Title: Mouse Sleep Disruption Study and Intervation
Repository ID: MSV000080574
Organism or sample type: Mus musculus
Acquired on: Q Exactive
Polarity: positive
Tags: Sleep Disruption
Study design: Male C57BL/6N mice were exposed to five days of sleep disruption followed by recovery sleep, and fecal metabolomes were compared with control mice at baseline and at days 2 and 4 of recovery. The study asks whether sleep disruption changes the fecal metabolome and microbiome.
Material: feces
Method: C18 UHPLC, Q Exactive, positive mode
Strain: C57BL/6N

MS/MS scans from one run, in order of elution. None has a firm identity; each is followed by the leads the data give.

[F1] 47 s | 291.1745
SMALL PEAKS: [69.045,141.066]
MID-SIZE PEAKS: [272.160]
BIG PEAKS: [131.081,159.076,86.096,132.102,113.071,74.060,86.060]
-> Ion C12H24N3O5+, likely [M+H]+ of C12H23N3O5; structure open. The selected precursor is its M+1 isotope peak. Estimated probability 0.89.

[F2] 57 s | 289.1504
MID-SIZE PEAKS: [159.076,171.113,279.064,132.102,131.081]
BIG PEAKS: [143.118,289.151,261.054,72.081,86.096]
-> Small ions: 159.076 C6H11N2O3+, 131.081 C5H11N2O2+, 86.096 C5H12N+, 72.081 C4H10N+.

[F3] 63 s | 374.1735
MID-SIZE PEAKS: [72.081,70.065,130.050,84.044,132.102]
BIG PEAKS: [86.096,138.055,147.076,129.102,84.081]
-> Ranked ion formulas (unconfirmed): C16H28N3O5S+ (score 0.17, explains 97%). Small ions: 147.076 C5H11N2O3+, 132.102 C6H14NO2+, 130.050 C5H8NO3+, 86.096 C5H12N+, 84.081 C5H10N+, 84.044 C4H6NO+, 72.081 C4H10N+, 70.065 C4H8N+.

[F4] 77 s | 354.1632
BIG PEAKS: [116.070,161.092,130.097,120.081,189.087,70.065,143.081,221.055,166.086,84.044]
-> Likely Ser-Thr-Phe, CC(O)C(NC(=O)C(N)CO)C(=O)NC(Cc1ccccc1)C(=O)O or a close isomer (C16H23N3O6, [M+H]+). Class: Polypeptides. Estimated probability 0.71.
Possible structures for C16H23N3O6 [M+H]+ (probability): Ser-Thr-Phe, CC(O)C(NC(=O)C(N)CO)C(=O)NC(Cc1ccccc1)C(=O)O (71%); none of these (29%)
Fragment ions: 221.055 C10H9N2O4+; 189.087 C7H13N2O4+; 166.086 C9H12NO2+; 161.092 C6H13N2O3+; 143.081 C6H11N2O2+; 130.097 C5H12N3O+; 120.081 C8H10N+; 116.070 C5H10NO2+; 84.044 C4H6NO+; 70.065 C4H8N+

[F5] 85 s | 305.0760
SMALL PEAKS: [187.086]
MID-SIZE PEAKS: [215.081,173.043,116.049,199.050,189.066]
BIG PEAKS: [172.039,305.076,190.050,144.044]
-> Tentatively 2-(2-oxo-1,2-dihydroquinoline-4-carboxamido)succinic acid, O=C(O)CC(NC(=O)c1cc(O)nc2ccccc12)C(=O)O or a related isomer (C14H12N2O6, [M+H]+). Estimated probability 0.51.
Possible structures for C14H12N2O6 [M+H]+ (probability): 2-(2-oxo-1,2-dihydroquinoline-4-carboxamido)succinic acid, O=C(O)CC(NC(=O)c1cc(O)nc2ccccc12)C(=O)O (30%); none of these (70%)
Fragment ions: 305.076 C14H13N2O6+ (precursor); 215.081 C12H11N2O2+ loss of C2H2O4; 199.050 C11H7N2O2+; 190.050 C10H8NO3+; 189.066 C10H9N2O2+; 187.086 C11H11N2O+; 172.039 C10H6NO2+; 144.044 C9H6NO+; 116.049 C8H6N+

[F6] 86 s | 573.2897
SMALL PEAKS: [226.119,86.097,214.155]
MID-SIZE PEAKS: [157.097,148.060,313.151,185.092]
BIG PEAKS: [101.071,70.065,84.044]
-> Small ions: 101.071 C4H9N2O+, 86.097 C5H12N+, 84.044 C4H6NO+, 70.065 C4H8N+.

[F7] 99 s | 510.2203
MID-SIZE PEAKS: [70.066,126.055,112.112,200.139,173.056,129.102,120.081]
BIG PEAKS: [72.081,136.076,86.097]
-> Ion formula probably C19H36N5O9S+. Another ion of the same compound would help confirm this. Estimated probability 0.73.
Fragment ions: 200.139 C9H18N3O2+; 173.056 C6H9N2O4+; 136.076 C8H10NO+; 129.102 C6H13N2O+; 126.055 C6H8NO2+; 120.081 C8H10N+; 112.112 C7H14N+; 86.097 C5H12N+; 72.081 C4H10N+; 70.066 C4H8N+

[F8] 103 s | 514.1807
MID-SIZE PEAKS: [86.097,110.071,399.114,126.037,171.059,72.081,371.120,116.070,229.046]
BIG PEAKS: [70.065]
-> Ion C21H32N5O6S2+, likely [M+H]+ of C21H31N5O6S2; structure open. A better scan would help confirm this. Estimated probability 0.74.
Possible structures for C21H31N5O6S2 [M+H]+ (probability): NC1CSSCC(C(=O)N2CCCC2C(=O)O)NC(=O)C2CCCN2C(=O)C2CCCN2C1=O (in silico) (11%); none of these (89%)
Fragment ions: 371.120 C15H23N4O3S2+; 171.059 C7H11N2OS+; 126.037 C6H8NS+; 116.070 C5H10NO2+; 110.071 C5H8N3+; 86.097 C5H12N+; 72.081 C4H10N+; 70.065 C4H8N+
